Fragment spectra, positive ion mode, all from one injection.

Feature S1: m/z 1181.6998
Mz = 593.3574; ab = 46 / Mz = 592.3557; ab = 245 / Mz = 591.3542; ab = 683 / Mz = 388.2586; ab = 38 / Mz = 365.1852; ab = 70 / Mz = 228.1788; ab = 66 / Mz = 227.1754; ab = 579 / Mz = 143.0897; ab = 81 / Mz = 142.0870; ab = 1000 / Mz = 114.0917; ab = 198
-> Possibly a dimer of the ion at 591.3542. Small ions: 142.0870 C7H12NO2+, 114.0917 C6H12NO+. Elutes at 192 s.

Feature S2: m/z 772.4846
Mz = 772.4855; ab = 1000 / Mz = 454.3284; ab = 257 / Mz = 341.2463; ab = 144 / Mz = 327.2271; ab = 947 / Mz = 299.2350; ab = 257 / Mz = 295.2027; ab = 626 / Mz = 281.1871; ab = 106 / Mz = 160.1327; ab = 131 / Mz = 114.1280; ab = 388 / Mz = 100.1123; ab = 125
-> Small ions: 114.1280 C7H16N+, 100.1123 C6H14N+. Elutes at 192 s.

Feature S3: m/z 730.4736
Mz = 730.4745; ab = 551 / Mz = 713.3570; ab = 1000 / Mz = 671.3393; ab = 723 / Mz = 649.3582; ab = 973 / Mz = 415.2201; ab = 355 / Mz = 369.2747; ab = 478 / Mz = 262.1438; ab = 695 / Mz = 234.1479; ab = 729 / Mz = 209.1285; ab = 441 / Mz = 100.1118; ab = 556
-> Small ions: 100.1118 C6H14N+. Elutes at 199 s.

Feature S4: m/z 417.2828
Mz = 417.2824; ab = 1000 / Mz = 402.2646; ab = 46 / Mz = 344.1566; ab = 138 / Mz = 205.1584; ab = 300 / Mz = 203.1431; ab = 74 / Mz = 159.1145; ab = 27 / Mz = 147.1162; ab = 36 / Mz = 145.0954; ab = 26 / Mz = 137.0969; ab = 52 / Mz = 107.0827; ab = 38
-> Small ions: 147.1162 C11H15+, 137.0969 C9H13O+. Elutes at 200 s.

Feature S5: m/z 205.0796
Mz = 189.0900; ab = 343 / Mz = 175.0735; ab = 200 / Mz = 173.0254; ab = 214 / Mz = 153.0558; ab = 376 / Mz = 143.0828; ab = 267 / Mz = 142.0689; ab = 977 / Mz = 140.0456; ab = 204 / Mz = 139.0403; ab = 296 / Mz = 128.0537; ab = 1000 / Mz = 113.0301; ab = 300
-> Likely formula C11H12N2S ([M+H]+, ion C11H13N2S+). Elutes at 202 s.

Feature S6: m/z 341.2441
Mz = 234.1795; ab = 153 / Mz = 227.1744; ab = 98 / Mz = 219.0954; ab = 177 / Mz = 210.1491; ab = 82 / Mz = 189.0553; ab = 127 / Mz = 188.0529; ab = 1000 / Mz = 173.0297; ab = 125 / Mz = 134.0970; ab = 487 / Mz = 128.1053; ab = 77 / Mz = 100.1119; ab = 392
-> Small ions: 134.0970 C9H12N+, 100.1119 C6H14N+. Elutes at 202 s.

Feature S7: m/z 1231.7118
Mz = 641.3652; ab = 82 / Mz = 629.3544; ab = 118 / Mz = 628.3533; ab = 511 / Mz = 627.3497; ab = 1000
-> Ion formula probably C70H96N8NaO10+. This ion alone may not settle the call. Some main peaks are unassigned, so the spectrum may be mixed. Elutes at 207 s.

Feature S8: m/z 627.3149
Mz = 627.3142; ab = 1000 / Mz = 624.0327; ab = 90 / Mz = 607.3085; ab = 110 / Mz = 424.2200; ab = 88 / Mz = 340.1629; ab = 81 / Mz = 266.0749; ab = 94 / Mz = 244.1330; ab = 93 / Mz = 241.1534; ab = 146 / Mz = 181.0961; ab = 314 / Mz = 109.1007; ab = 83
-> Precursor loses HF to 607.3085. Small ions: 109.1007 C8H13+. Elutes at 255 s.

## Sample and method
Organism or sample type: Cyanobacteria
Mass spectrometer: maXis
Data set: Cyanobacteria Plate 32 33 34
Tags: cyanobacterial extracts
